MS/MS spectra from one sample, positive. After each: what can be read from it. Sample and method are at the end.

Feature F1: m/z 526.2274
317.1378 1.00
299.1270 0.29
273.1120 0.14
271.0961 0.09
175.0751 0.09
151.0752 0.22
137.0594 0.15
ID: Composition C25H36NO11+; not identified further. Retention 3.7 min.

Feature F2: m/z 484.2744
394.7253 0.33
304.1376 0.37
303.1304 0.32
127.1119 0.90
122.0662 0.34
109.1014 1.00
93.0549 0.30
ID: Ion formula probably C21H42NO11+. Retention 3.7 min.
Peaks:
- 93.0549 = C3H9O3+
- 109.1014 = C8H13+
- 127.1119 = C8H15O+
- 303.1304 = C10H23O10+
Ranked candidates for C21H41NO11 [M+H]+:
- CCC(CO)OC(CO)OCCC(C)(C)CC(CO)OC(COC(=O)NCCC(=O)O)OC (0.11)
- other (0.89)

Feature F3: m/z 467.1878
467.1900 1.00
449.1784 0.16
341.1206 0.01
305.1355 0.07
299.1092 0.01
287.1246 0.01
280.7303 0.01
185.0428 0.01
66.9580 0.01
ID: Ion formula probably C21H32NaO10+. Retention 3.7 min.
Peaks:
- 185.0428 = C6H10NaO5+
- 305.1355 = C15H22NaO5+
- 341.1206 = C14H22NaO8+
- 449.1784 = C21H30NaO9+
- 467.1900 = C21H32NaO10+ (precursor)
Ranked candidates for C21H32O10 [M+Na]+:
- C=C1C(=O)OC2C1CCC1(C)C(O)CCC(O)(COC3OC(CO)C(O)C(O)C3O)C21 (0.11)
- CC1C2(O)OC34CCC(C)C3(CC(=O)OCC14C)C2OC1OC(CO)C(O)C(O)C1O (0.05)
- other (0.84)

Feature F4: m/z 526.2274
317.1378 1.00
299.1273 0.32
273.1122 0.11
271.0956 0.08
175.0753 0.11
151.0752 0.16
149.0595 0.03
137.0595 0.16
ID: Composition C25H36NO11+; not identified further. Retention 3.7 min.

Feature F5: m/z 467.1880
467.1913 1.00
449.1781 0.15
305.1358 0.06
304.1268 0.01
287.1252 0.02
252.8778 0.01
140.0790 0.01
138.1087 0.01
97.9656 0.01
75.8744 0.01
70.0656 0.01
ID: Ion formula probably C21H32NaO10+. Retention 3.7 min.
Peaks:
- 287.1252 = C15H20NaO4+
- 305.1358 = C15H22NaO5+
- 449.1781 = C21H30NaO9+
- 467.1913 = C21H32NaO10+ (precursor)
Ranked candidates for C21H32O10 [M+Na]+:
- C=C1C(=O)OC2C1CCC1(C)C(O)CCC(O)(COC3OC(CO)C(O)C(O)C3O)C21 (0.11)
- other (0.89)

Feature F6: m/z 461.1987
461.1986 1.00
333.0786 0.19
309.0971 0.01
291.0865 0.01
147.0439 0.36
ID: Ion formula probably C19H34NaO11+. Another ion of the same compound would help confirm this. Retention 3.7 min.
Peaks:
- 147.0439 = C9H7O2+
- 461.1986 = C19H34NaO11+ (precursor)

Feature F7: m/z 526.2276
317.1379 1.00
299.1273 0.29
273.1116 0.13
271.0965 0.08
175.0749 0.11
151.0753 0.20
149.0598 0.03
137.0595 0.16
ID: [M+NH4]+ of C25H32O11; a weak lead is 4,7'-Epoxy-3'-methoxy-4',5,9,9'-lignanetetrol 9'-glucoside, COc1cc(C2Oc3c(O)cc(CCCO)cc3C2COC2OC(CO)C(O)C(O)C2O)ccc1O or something close to it. Likely class: 2-arylbenzofuran flavonoids. Retention 3.7 min.
Peaks:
- 137.0595 = C8H9O2+
- 151.0753 = C9H11O2+
- 175.0749 = C11H11O2+
- 271.0965 = C16H15O4+
- 317.1379 = C18H21O5+
Ranked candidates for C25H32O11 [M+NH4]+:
- 4,7'-Epoxy-3'-methoxy-4',5,9,9'-lignanetetrol 9'-glucoside, COc1cc(C2Oc3c(O)cc(CCCO)cc3C2COC2OC(CO)C(O)C(O)C2O)ccc1O (0.28)
- Massonianoside D, COc1cc(C2Oc3c(O)cc(CCCO)cc3C2CO)ccc1OC1OC(CO)C(O)C(O)C1O (0.04)
- other (0.68)

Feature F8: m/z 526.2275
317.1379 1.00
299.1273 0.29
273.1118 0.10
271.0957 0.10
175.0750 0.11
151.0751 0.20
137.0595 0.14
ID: [M+NH4]+ of C25H32O11; a weak lead is 4,7'-Epoxy-3'-methoxy-4',5,9,9'-lignanetetrol 9'-glucoside, COc1cc(C2Oc3c(O)cc(CCCO)cc3C2COC2OC(CO)C(O)C(O)C2O)ccc1O or something close to it. Likely class: 2-arylbenzofuran flavonoids. Retention 3.7 min.
Peaks:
- 137.0595 = C8H9O2+
- 151.0751 = C9H11O2+
- 175.0750 = C11H11O2+
- 273.1118 = C16H17O4+
- 299.1273 = C18H19O4+
- 317.1379 = C18H21O5+
Ranked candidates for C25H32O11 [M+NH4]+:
- 4,7'-Epoxy-3'-methoxy-4',5,9,9'-lignanetetrol 9'-glucoside, COc1cc(C2Oc3c(O)cc(CCCO)cc3C2COC2OC(CO)C(O)C(O)C2O)ccc1O (0.28)
- Massonianoside D, COc1cc(C2Oc3c(O)cc(CCCO)cc3C2CO)ccc1OC1OC(CO)C(O)C(O)C1O (0.04)
- other (0.68)

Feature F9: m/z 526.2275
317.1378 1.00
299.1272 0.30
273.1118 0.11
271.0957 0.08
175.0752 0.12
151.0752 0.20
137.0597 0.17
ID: Composition C25H36NO11+; not identified further. Retention 3.8 min.

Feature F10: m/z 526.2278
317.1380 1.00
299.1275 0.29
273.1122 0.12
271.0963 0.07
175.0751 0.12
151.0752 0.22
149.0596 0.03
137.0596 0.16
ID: [M+NH4]+ of C25H32O11; a weak lead is 4,7'-Epoxy-3'-methoxy-4',5,9,9'-lignanetetrol 9'-glucoside, COc1cc(C2Oc3c(O)cc(CCCO)cc3C2COC2OC(CO)C(O)C(O)C2O)ccc1O or something close to it. Likely class: 2-arylbenzofuran flavonoids. Retention 3.8 min.
Peaks:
- 137.0596 = C8H9O2+
- 151.0752 = C9H11O2+
- 175.0751 = C11H11O2+
- 271.0963 = C16H15O4+
- 273.1122 = C16H17O4+
- 299.1275 = C18H19O4+
- 317.1380 = C18H21O5+
Ranked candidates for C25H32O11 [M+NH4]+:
- 4,7'-Epoxy-3'-methoxy-4',5,9,9'-lignanetetrol 9'-glucoside, COc1cc(C2Oc3c(O)cc(CCCO)cc3C2COC2OC(CO)C(O)C(O)C2O)ccc1O (0.28)
- Massonianoside D, COc1cc(C2Oc3c(O)cc(CCCO)cc3C2CO)ccc1OC1OC(CO)C(O)C(O)C1O (0.04)
- other (0.68)

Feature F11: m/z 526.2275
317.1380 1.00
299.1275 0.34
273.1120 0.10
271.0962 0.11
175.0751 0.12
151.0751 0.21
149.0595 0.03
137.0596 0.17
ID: [M+NH4]+ of C25H32O11; a weak lead is 4,7'-Epoxy-3'-methoxy-4',5,9,9'-lignanetetrol 9'-glucoside, COc1cc(C2Oc3c(O)cc(CCCO)cc3C2COC2OC(CO)C(O)C(O)C2O)ccc1O or something close to it. Likely class: 2-arylbenzofuran flavonoids. Retention 3.8 min.
Peaks:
- 137.0596 = C8H9O2+
- 151.0751 = C9H11O2+
- 175.0751 = C11H11O2+
- 271.0962 = C16H15O4+
- 273.1120 = C16H17O4+
- 299.1275 = C18H19O4+
- 317.1380 = C18H21O5+
Ranked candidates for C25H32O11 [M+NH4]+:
- 4,7'-Epoxy-3'-methoxy-4',5,9,9'-lignanetetrol 9'-glucoside, COc1cc(C2Oc3c(O)cc(CCCO)cc3C2COC2OC(CO)C(O)C(O)C2O)ccc1O (0.28)
- Massonianoside D, COc1cc(C2Oc3c(O)cc(CCCO)cc3C2CO)ccc1OC1OC(CO)C(O)C(O)C1O (0.04)
- other (0.68)

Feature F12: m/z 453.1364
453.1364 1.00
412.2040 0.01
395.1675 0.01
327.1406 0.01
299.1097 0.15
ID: Ion formula probably C19H26NaO11+. Retention 3.8 min.
Peaks:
- 299.1097 = C12H20NaO7+
- 453.1364 = C19H26NaO11+ (precursor)

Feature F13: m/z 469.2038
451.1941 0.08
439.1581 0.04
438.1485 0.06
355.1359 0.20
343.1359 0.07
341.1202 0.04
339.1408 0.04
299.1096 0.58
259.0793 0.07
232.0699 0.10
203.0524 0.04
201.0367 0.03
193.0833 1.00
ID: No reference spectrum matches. No formula scored well. Retention 3.8 min.

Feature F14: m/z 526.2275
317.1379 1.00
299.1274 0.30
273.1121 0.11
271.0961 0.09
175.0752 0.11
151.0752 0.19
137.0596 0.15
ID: [M+NH4]+ of C25H32O11; a weak lead is 4,7'-Epoxy-3'-methoxy-4',5,9,9'-lignanetetrol 9'-glucoside, COc1cc(C2Oc3c(O)cc(CCCO)cc3C2COC2OC(CO)C(O)C(O)C2O)ccc1O or something close to it. Likely class: 2-arylbenzofuran flavonoids. Retention 3.8 min.
Peaks:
- 137.0596 = C8H9O2+
- 151.0752 = C9H11O2+
- 175.0752 = C11H11O2+
- 271.0961 = C16H15O4+
- 273.1121 = C16H17O4+
- 299.1274 = C18H19O4+
- 317.1379 = C18H21O5+
Ranked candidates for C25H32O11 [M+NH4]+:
- 4,7'-Epoxy-3'-methoxy-4',5,9,9'-lignanetetrol 9'-glucoside, COc1cc(C2Oc3c(O)cc(CCCO)cc3C2COC2OC(CO)C(O)C(O)C2O)ccc1O (0.28)
- Massonianoside D, COc1cc(C2Oc3c(O)cc(CCCO)cc3C2CO)ccc1OC1OC(CO)C(O)C(O)C1O (0.04)
- other (0.68)

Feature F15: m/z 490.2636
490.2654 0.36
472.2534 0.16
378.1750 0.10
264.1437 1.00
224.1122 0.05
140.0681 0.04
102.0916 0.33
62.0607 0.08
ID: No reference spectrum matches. No formula scored well. Mass differences fit H2O to 472.2534. Small ions: 102.0916 C5H12NO+, 62.0607 C2H8NO+. Retention 3.8 min.

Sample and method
Organism: Thymus praecox
Acquired on: Orbitrap Fusion
Setting: botanical garden, adult live plants
Material: leaf
Dataset: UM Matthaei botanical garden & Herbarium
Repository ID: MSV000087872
